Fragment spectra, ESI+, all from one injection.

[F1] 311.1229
(84.042,13%)
(91.055,35%) C7H7+ benzyl/tropylium
(95.050,10%) C6H7O+
(107.049,8%) C7H7O+ hydroxybenzyl
(119.049,64%) C8H7O+
(123.044,59%) C7H7O2+
(136.076,100%) C8H10NO+ tyrosine immonium
(137.076,15%)
(147.046,12%)
(165.049,9%)
(182.077,8%)
(184.072,11%)
(202.084,16%)
(203.051,10%)
Annotation: Likely Glutamyltyrosine, NC(CCC(=O)NC(Cc1ccc(O)cc1)C(=O)O)C(=O)O (C14H18N2O6, [M+H]+). Likely class: Carboxylic acids and derivatives. Eluted at 90 s.
Chance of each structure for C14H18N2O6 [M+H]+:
- Glutamyltyrosine, NC(CCC(=O)NC(Cc1ccc(O)cc1)C(=O)O)C(=O)O (74%)
- alpha-Glutamyl-Tyrosine, NC(CCC(=O)O)C(=O)NC(Cc1ccc(O)cc1)C(=O)O (3%)
- none of these (23%)

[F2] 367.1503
(110.064,12%)
(118.061,15%)
(130.061,27%)
(132.081,40%) C9H10N+
(144.058,11%)
(144.081,51%) C10H10N+
(146.058,100%)
(156.078,30%)
(170.056,20%)
(172.062,15%) C7H10NO4+
(183.059,12%)
(188.069,58%) C11H10NO2+
(198.088,14%)
(229.092,11%)
Annotation: C17H23N2O7+; most likely C17H22N2O7 as [M+H]+. No structure assigned. Eluted at 136 s.
Chance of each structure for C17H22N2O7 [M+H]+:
- 1-beta-D-Glucopyranosyl-L-tryptophan, NC(Cc1cn(C2OC(CO)C(O)C(O)C2O)c2ccccc12)C(=O)O (15%)
- O=C(O)C(Cc1c[nH]c2ccccc12)NCC(=O)C(O)C(O)C(O)CO (4%)
- N-(1-Deoxy-1-fructosyl)tryptophan, O=C(O)C(Cc1c[nH]c2ccccc12)NCC1(O)OC(CO)C(O)C1O (3%)
- none of these (78%)

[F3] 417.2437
(86.098,62%) C5H12N+
(116.071,34%) C5H10NO2+
(129.106,15%)
(133.099,14%) C5H13N2O2+
(156.115,33%)
(158.095,32%) C11H12N+
(173.132,28%) C13H17+
(175.121,100%)
(176.130,19%) C8H18NO3+
(183.115,16%) C9H15N2O2+
(216.104,14%) C13H14NO2+
(225.120,22%) C6H17N4O5+
(271.177,22%) C12H23N4O3+
(417.246,71%) precursor
Annotation: Best ion formula, uncertain: C17H33N6O6+. Eluted at 142 s.
Chance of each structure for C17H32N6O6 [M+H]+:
- CC(C)CC(NC(=O)CCC(N)C(=O)O)C(=O)NC(CCCN=C(N)N)C(=O)O (23%)
- glutamylleucylarginine, CC(C)CC(NC(=O)C(N)CCC(=O)O)C(=O)NC(CCCN=C(N)N)C(=O)O (4%)
- none of these (73%)

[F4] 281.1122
(84.084,7%)
(91.055,26%) C7H7+
(103.054,27%) C8H7+
(107.051,7%)
(116.069,9%) C5H10NO2+
(119.035,21%) C4H7O4+
(119.087,5%) C9H11+
(120.081,85%) C8H10N+
(121.088,8%)
(136.061,100%) C4H10NO4+
(137.066,12%)
(167.044,6%) C7H7N2O3+
(195.117,5%)
(203.077,5%)
Annotation: Best ion formula, uncertain: C13H17N2O5+. Eluted at 145 s.
Chance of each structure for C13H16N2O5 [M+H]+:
- H-phe-asp-oh, NC(Cc1ccccc1)C(=O)NC(CC(=O)O)C(=O)O (23%)
- Asp-Phe, NC(CC(=O)O)C(=O)NC(Cc1ccccc1)C(=O)O (8%)
- none of these (69%)

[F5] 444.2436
(102.057,21%)
(147.076,14%) C5H11N2O3+
(159.114,14%) C7H15N2O2+
(185.090,25%)
(187.103,17%)
(199.089,100%)
(201.118,18%)
(203.103,24%) C8H15N2O4+
(215.134,14%)
(226.121,15%)
(227.100,38%) C5H15N4O6+
(243.131,15%) C6H19N4O6+
(256.126,17%) C6H18N5O6+
(316.146,22%)
Annotation: Best ion formula, uncertain: C19H34N5O7+. The call may need more than this one scan. Eluted at 145 s.

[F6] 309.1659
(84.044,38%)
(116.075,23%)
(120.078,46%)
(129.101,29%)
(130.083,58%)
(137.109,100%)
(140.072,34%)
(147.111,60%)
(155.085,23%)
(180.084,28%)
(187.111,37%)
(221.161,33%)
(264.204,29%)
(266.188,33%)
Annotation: Best ion formula, uncertain: C12H25N2O7+. The call may need more than this one scan. Eluted at 148 s.

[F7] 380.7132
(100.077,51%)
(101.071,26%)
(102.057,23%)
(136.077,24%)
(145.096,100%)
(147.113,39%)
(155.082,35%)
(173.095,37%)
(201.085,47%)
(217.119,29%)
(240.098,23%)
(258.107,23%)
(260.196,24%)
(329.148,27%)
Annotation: Fragments with one fitting formula: 145.096 C6H13N2O2+, 102.057 C4H8NO2+, 101.071 C4H9N2O+, 100.077 C5H10NO+. Eluted at 150 s.

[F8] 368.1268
(87.028,28%)
(91.052,30%)
(106.065,100%) C7H8N+
(114.038,63%) C5H8NS+
(115.052,26%) C4H7N2O2+
(127.085,61%)
(128.055,85%)
(130.066,42%) C9H8N+
(147.089,35%)
(155.084,26%) C12H11+
(160.042,92%) C6H10NO2S+
(162.053,32%)
(189.068,33%)
(216.082,28%)
Annotation: Best ion formula, uncertain: C16H22N3O5S+. Eluted at 153 s.
Chance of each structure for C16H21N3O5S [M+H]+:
- CC1(C)SC(C(NC(=O)C(N)c2ccccc2)C(=O)O)NC1C(=O)O (23%)
- CC1(C)SC(C(C=O)NC(=O)C(N)c2ccc(O)cc2)NC1C(=O)O (4%)
- none of these (73%)

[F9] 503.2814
(101.072,18%) C4H9N2O+
(140.070,33%) C7H10NO2+
(157.131,17%)
(184.111,52%) C13H14N+
(185.092,48%) C8H13N2O3+
(194.090,39%)
(195.075,20%)
(202.115,20%)
(203.103,20%)
(212.102,100%)
(213.090,19%)
(230.114,46%) C9H16N3O4+
(266.116,19%)
(283.137,37%)
Annotation: C21H39N6O8+; most likely C21H38N6O8 as [M+H]+. No structure assigned. Likely class: Carboxylic acids and derivatives. Eluted at 153 s.
Chance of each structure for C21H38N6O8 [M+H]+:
- CC(C)CC(NC(=O)C(C)NC(=O)C(NC(=O)C(N)CCC(N)=O)C(C)O)C(=O)NC(C)C(=O)O (in silico) (13%)
- none of these (87%)

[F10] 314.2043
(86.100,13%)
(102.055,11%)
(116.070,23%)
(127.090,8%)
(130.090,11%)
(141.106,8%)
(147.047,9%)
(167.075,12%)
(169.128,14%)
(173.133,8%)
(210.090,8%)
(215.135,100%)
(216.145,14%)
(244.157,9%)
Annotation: Fragments with one fitting formula: 116.070 C5H10NO2+, 102.055 C4H8NO2+. Eluted at 155 s.

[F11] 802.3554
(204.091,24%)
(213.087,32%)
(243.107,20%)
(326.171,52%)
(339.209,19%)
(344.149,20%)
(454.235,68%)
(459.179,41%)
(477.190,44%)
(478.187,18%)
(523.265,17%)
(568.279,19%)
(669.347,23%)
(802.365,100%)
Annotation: No confident match or formula. Eluted at 156 s.

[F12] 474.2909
(86.098,35%)
(129.102,54%) C6H13N2O+
(130.086,46%) C6H12NO2+
(147.111,80%)
(162.053,24%)
(187.108,39%) C8H15N2O3+
(187.142,74%)
(197.091,67%) C9H13N2O3+
(215.103,57%) C9H15N2O4+
(260.202,24%) C17H26NO+
(282.180,30%) C14H24N3O3+
(327.121,38%)
(345.129,100%)
(474.290,23%) precursor
Annotation: Best ion formula, uncertain: C21H40N5O7+. The call may need more than this one scan. Eluted at 160 s.

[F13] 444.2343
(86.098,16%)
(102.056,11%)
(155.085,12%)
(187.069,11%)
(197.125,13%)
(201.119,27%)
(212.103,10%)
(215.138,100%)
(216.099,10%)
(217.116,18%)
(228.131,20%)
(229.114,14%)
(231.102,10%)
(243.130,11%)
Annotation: Fragments with one fitting formula: 102.056 C4H8NO2+. Eluted at 162 s.

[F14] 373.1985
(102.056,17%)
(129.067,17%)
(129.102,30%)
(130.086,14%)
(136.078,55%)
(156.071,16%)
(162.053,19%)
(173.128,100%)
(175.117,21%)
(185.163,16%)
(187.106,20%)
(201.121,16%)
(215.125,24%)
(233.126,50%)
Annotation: Fragments with one fitting formula: 102.056 C4H8NO2+. Eluted at 162 s.

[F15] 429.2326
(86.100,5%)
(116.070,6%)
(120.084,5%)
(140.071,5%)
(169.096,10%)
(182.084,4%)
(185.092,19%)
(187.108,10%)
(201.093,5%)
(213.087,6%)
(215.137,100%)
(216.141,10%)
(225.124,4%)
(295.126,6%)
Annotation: C19H33N4O7+; most likely C19H32N4O7 as [M+H]+. No structure assigned. Some main peaks are unassigned, so the spectrum may be mixed. Eluted at 163 s.

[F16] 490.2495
(86.098,33%) C5H12N+
(129.104,15%) C6H13N2O+
(155.082,17%) C7H11N2O2+
(159.077,14%) C6H11N2O3+
(171.115,18%) C8H15N2O2+
(173.127,38%)
(175.107,18%) C7H15N2O3+
(187.106,17%)
(201.084,100%)
(201.121,29%)
(215.140,43%) C10H19N2O3+
(232.129,17%) C9H18N3O4+
(243.132,37%)
(254.147,24%) C7H20N5O5+
Annotation: C20H36N5O9+; most likely C20H35N5O9 as [M+H]+. No structure assigned. Eluted at 164 s.
Chance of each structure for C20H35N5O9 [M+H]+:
- CC(C)CC(NC(=O)C(CO)NC(=O)C(C)N)C(=O)NC(CCC(=O)O)C(=O)NC(C)C(=O)O (in silico) (11%)
- CCC(C)C(NC(=O)C(N)CO)C(=O)NC(CCC(=O)O)C(=O)NC(C)C(=O)NC(C)C(=O)O (in silico) (3%)
- none of these (86%)

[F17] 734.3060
(129.102,100%) C6H13N2O+
(130.105,20%)
(185.090,21%)
(204.082,17%)
(213.086,48%)
(217.117,19%)
(226.117,59%)
(244.126,81%) C5H18N5O6+
(265.085,24%)
(355.158,22%)
(362.135,74%)
(373.165,18%)
(585.244,18%)
(734.297,85%) precursor
Annotation: C29H48N7O13S+; most likely C29H47N7O13S as [M+H]+. No structure assigned. A better scan would help confirm this. Eluted at 166 s.

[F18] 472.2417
(102.056,28%) C4H8NO2+
(114.089,24%)
(187.107,26%) C8H15N2O3+
(187.133,17%) C10H19O3+
(195.072,23%) C4H11N4O5+
(199.105,35%) C4H15N4O5+
(216.094,26%)
(217.082,15%) C8H13N2O5+
(217.117,100%)
(229.154,22%) C11H21N2O3+
(255.094,29%)
(256.126,16%) C6H18N5O6+
(297.105,56%)
(345.128,26%) C14H21N2O8+
Annotation: Best ion formula, uncertain: C20H34N5O8+. This ion alone may not settle the call. Eluted at 166 s.

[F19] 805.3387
(129.102,86%) C6H13N2O+
(130.108,7%)
(213.084,21%)
(226.117,30%)
(244.129,44%)
(344.124,13%)
(355.162,17%)
(373.173,16%)
(433.174,45%)
(434.173,14%)
(561.269,7%)
(585.252,15%)
(716.294,7%) C29H46N7O12S+
(805.340,100%) precursor
Annotation: Best ion formula, uncertain: C32H53N8O14S+. Eluted at 167 s.

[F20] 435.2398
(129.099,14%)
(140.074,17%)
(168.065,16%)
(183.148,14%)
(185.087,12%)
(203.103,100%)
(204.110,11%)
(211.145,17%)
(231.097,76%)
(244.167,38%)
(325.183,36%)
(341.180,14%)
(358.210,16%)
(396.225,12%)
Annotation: Reads as magnesium adduct ion (MgC15H38N3O8Na+). Eluted at 167 s.

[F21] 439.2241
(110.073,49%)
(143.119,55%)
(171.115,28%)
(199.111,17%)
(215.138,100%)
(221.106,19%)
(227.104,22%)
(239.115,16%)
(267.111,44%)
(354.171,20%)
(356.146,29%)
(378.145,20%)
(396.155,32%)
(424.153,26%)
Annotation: Fragments with one fitting formula: 143.119 C7H15N2O+. Candidate ion formulas, none certain: C25H31N2O5+ (score 0.08, explains 86%). Eluted at 168 s.

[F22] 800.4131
(101.073,30%) C4H9N2O+
(217.119,27%)
(226.119,34%) C10H16N3O3+
(297.156,59%)
(325.188,31%)
(368.228,37%)
(396.224,68%)
(397.221,19%)
(483.257,42%)
(566.298,76%)
(567.299,26%)
(584.306,62%)
(585.307,20%)
(800.422,100%) precursor
Annotation: Best ion formula, uncertain: C34H58N9O13+. Eluted at 169 s.

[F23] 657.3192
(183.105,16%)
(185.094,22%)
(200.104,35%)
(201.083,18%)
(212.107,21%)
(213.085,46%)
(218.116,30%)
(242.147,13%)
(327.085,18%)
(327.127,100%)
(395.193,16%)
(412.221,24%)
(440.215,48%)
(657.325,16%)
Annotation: No confident match or formula. Eluted at 170 s.

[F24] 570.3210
(183.112,11%) C9H15N2O2+
(186.087,19%) C7H12N3O3+
(201.085,5%)
(212.099,5%)
(215.137,100%)
(216.140,14%)
(228.130,5%) C5H18N5O5+
(229.127,12%)
(254.150,6%) C12H20N3O3+
(257.121,19%)
(285.156,8%)
(311.170,6%)
(328.194,16%)
(356.190,10%)
Annotation: C25H44N7O8+; most likely C25H43N7O8 as [M+H]+. No structure assigned. Eluted at 173 s.

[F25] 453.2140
(102.055,17%) C4H8NO2+
(120.082,69%) C8H10N+
(129.099,16%)
(157.096,15%) C7H13N2O2+
(171.108,12%)
(177.101,100%) C10H13N2O+
(178.103,16%)
(205.095,48%)
(212.133,10%)
(215.142,17%) C15H19O+
(255.143,49%) C11H19N4O3+
(343.207,37%)
(412.228,10%)
(451.259,13%)
Annotation: Best ion formula, uncertain: C24H29N4O5+. A better scan would help confirm this. Eluted at 174 s.

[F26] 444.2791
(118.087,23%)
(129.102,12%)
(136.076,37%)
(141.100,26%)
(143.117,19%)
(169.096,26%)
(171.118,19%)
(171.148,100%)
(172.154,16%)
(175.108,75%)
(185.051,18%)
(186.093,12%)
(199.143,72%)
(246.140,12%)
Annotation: Fragments with one fitting formula: 118.087 C5H12NO2+. Eluted at 175 s.

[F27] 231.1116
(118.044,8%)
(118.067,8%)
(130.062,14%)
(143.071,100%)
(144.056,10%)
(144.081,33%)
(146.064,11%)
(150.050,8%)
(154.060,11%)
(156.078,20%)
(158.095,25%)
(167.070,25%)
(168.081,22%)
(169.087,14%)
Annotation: The ion is C13H15N2O2+. A better scan would help confirm this. Some main peaks are unassigned, so the spectrum may be mixed. Eluted at 177 s.

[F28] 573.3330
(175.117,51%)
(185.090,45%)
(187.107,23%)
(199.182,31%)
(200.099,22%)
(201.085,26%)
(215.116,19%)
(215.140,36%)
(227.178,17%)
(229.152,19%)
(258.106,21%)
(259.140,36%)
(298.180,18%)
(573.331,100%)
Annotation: Not annotated. Eluted at 178 s.

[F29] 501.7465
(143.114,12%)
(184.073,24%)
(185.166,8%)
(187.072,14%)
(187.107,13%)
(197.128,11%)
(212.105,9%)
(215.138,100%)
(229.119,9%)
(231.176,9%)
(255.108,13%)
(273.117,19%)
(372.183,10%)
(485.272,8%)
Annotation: Unknown. Eluted at 182 s.

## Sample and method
Species: Mus musculus
Instrument: maXis
Extract: methanol-water (7:3)
Background: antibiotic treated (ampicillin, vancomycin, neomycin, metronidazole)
Material: ileum
Health: healthy
Method: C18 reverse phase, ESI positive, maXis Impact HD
Treatment: vehicle gavage
Data set: Antibiotic Mice All Tissue
Accession: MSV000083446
